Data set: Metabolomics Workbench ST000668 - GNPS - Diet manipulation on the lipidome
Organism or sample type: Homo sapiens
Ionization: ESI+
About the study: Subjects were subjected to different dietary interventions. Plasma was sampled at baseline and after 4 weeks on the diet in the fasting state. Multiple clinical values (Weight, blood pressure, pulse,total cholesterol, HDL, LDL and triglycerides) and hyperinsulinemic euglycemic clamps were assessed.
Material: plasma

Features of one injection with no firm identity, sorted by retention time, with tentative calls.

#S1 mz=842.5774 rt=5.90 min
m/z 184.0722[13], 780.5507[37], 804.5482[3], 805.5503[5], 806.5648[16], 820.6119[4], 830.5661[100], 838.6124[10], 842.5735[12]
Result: Tentative composition C50H76N5O6+. Another ion of the same compound would help confirm this. Some main peaks are unassigned, so the spectrum may be mixed.

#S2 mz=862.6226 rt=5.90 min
m/z 184.0719[7], 264.2670[11] = C18H34N+, 502.4954[5] = C34H64NO+, 520.5062[41] = C34H66NO2+, 538.5161[10] = C34H68NO3+, 682.5543[2], 780.5535[37], 804.5514[8], 805.5580[2], 806.5624[15] = C42H80NO13+ loss of C4H8, 817.5456[2], 820.6185[5] = C44H86NO12+ loss of C2H2O, 830.5662[100], 838.6108[10], 842.5738[26], 844.6101[39] = C46H86NO12+ loss of H2O, 862.6219[52] = precursor
Result: Ion formula C46H88NO13+; adduct and structure open. Class: Sphingolipids. Confidence 0.95.

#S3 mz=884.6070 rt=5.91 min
m/z 184.0718[5], 264.2678[28] = C18H34N+, 502.4960[12], 520.5059[83], 538.5174[11] = C34H68NO3+, 682.5583[5], 780.5497[33] = C40H78NO13+, 804.5516[14], 805.5549[5], 806.5612[10], 820.6237[4], 830.5640[100], 838.5930[5], 838.6185[7], 842.5751[20], 844.6104[71], 862.6188[70], 884.6036[9] = precursor
Result: Tentative composition C46H87NNaO13+. Confidence 0.61.

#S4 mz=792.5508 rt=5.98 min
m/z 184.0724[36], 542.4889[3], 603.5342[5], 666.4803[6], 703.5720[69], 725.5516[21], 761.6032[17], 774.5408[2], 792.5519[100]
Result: Tentative composition C45H79NO8P+.

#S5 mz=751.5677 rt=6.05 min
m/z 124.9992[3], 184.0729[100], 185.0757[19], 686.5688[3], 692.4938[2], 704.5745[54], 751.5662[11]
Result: Tentative composition C41H81N2NaO6P+. A better scan would help confirm this. Confidence 0.71.

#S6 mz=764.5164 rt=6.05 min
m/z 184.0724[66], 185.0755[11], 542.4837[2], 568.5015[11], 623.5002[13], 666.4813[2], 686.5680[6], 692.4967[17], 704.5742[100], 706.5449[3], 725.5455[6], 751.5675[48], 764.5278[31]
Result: Tentative composition C41H76NNaO8P+. Another ion of the same compound would help confirm this. Some main peaks are unassigned, so the spectrum may be mixed.

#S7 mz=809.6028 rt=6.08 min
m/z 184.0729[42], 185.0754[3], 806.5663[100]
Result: Tentative composition C42H86N2O10P+. Some main peaks are unassigned, so the spectrum may be mixed.

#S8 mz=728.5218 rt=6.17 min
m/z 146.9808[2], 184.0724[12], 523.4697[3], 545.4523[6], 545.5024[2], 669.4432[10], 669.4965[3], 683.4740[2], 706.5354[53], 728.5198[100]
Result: Tentative composition C38H76NNaO8P+. Another ion of the same compound would help confirm this.

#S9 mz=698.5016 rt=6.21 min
m/z 119.0852[15] = C9H11+, 413.3242[3], 547.3956[4], 681.4694[100] = C42H65O7+ loss of NH3, 698.4953[45] = precursor
Result: Tentative composition C42H68NO7+. Confidence 0.58.
Chance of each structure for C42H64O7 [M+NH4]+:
CCCCCCCCCCCCCCCCCC(=O)OCC(O)C1OC(c2ccc(C)c(C)c2)OC2COC(c3ccc(C)c(C)c3)OC21: 0.14
none of these: 0.86

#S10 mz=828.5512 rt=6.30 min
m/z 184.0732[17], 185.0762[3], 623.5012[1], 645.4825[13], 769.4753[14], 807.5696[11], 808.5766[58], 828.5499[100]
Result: Tentative composition C46H80NNaO8P+.

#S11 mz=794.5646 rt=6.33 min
m/z 184.0726[28] = C5H15NO4P+, 579.5321[43] = C37H71O4+, 605.5503[2], 623.5016[100], 732.5540[5], 764.5291[96] = C44H77O8P+•, 782.5666[4], 783.5730[5], 784.5764[3], 794.5691[79] = precursor
Result: Tentative composition C45H81NO8P+. A better scan would help confirm this. Confidence 0.65.

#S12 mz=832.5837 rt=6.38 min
m/z 124.9998[1], 184.0731[35] = C5H15NO4P+, 782.5665[15] = C44H81NO8P+ loss of C4H2, 832.5823[100] = precursor
Result: Probably PC 40:7, C48H82NO8P, as [M+H]+. Confidence 0.81.

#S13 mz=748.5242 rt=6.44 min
m/z 184.0727[6] = C5H15NO4P+, 313.2733[11] = C19H37O3+, 359.2582[3], 361.2717[2], 599.5016[100] = C39H67O4+, 607.5059[2], 690.5390[3], 720.5515[20], 720.5948[6], 740.5212[67], 748.5265[15] = precursor
Result: Tentative composition C43H75NO7P+. A better scan would help confirm this. Confidence 0.66.

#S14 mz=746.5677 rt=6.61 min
m/z 184.0728[24] = C5H15NO4P+, 601.5162[15] = C39H69O4+, 742.5416[14], 746.5663[100] = precursor
Result: Likely formula C41H80NO8P ([M+H]+, ion C41H81NO8P+). Class: Glycerophospholipids. Confidence 0.81.

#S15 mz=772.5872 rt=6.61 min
m/z 184.0729[24] = C5H15NO4P+, 601.5149[1], 742.5399[1], 746.5665[26] = C41H81NO8P+ loss of C2H2, 772.5817[100] = precursor
Result: Likely formula C43H82NO8P ([M+H]+, ion C43H83NO8P+). Class: Glycerophospholipids. Confidence 0.81.

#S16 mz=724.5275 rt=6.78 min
m/z 203.1780[1], 266.2825[1], 269.2258[1], 279.2675[1], 361.2730[34] = C23H37O3+, 364.2602[18] = C18H39NO4P+, 438.2954[1], 484.2802[3] = C25H43NO6P+, 583.5057[11] = C39H67O3+, 706.5141[1] = C41H73NO6P+ loss of H2O, 724.5251[100] = precursor
Result: A weak lead: PE O-36:5, C41H74NO7P, [M+H]+. Confidence 0.59.

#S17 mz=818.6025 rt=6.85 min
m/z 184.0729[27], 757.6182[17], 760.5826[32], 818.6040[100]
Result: Tentative composition C48H85NO7P+. A better scan would help confirm this.

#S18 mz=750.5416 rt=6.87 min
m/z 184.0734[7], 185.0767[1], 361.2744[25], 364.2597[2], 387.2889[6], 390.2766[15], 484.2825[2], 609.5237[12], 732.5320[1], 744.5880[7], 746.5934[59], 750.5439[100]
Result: Tentative composition C43H77NO7P+. A better scan would help confirm this.

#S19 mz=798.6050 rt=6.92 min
m/z 184.0727[26] = C5H15NO4P+, 600.5012[1], 724.4941[2], 762.5872[1], 763.5878[3] = C45H82NO6P+•, 765.6089[1], 783.6279[26], 784.5793[1], 798.5978[100] = precursor
Result: Tentative composition C45H85NO8P+. Class: Glycerophospholipids. Confidence 0.87.

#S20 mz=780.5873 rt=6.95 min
m/z 124.9998[1], 184.0731[60] = C5H15NO4P+, 185.0760[7], 760.5821[2], 761.5858[39], 780.5873[100] = precursor
Result: Tentative composition C45H83NO7P+. Confidence 0.64.

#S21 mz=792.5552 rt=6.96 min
m/z 184.0729[50] = C5H15NO4P+, 651.5329[100] = C43H71O4+, 780.5861[11], 789.6074[32], 790.0417[2]
Result: Tentative composition C45H79NO8P+. Class: Glycerophospholipids. Confidence 0.88.

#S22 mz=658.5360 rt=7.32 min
m/z 129.0610[3], 133.1003[4] = C10H13+, 143.0154[49], 145.1007[4], 161.0266[7], 267.2108[4], 287.2357[7] = C20H31O+, 329.2144[42] = C24H27N+•, 337.2722[38] = C21H37O3+, 339.2898[17] = C21H39O3+, 347.2267[7], 359.2574[4] = C23H35O3+, 361.2723[5] = C23H37O3+, 515.4122[100] = C33H55O4+, 532.4390[23], 623.5011[33] = C41H67O4+ loss of H2O + NH3, 641.5118[32] = C41H69O5+ loss of NH3, 658.5374[49] = precursor
Result: Tentative composition C41H72NO5+. Confidence 0.65.

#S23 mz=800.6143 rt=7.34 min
m/z 184.0731[33] = C5H15NO4P+, 744.5895[6] = C42H83NO7P+ loss of C3H4O, 774.5311[2], 774.5997[91] = C43H85NO8P+ loss of C2H2, 800.6163[100] = precursor
Result: Tentative composition C45H87NO8P+.

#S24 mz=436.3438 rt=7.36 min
m/z 57.0797[3], 71.0866[15], 149.0222[100] = C8H5O3+, 167.0336[29] = C8H7O4+, 279.1583[7] = C16H23O4+, 391.2826[15] = C24H39O4+ loss of C2H7N
Result: Likely formula C26H42O4 ([M+NH4]+, ion C26H46NO4+). Class: Benzene and substituted derivatives. Confidence 0.92.
Chance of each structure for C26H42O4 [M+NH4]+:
Dinonyl phthalate, CCCCCCCCCOC(=O)c1ccccc1C(=O)OCCCCCCCCC: 0.11
Octyl decyl phthalate, CCCCCCCCCCOC(=O)c1ccccc1C(=O)OCCCCCCCC: 0.05
1-O-heptyl 2-O-undecyl benzene-1,2-dicarboxylate, CCCCCCCCCCCOC(=O)c1ccccc1C(=O)OCCCCCCC: 0.04
bis(2-ethylheptyl) benzene-1,2-dicarboxylate, CCCCCC(CC)COC(=O)c1ccccc1C(=O)OCC(CC)CCCCC: 0.03
none of these: 0.77

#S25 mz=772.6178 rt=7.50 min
m/z 184.0732[32] = C5H15NO4P+, 185.0757[1], 762.5980[23], 772.6171[100] = precursor
Result: Likely formula C44H86NO7P ([M+H]+, ion C44H87NO7P+). Confidence 0.81.
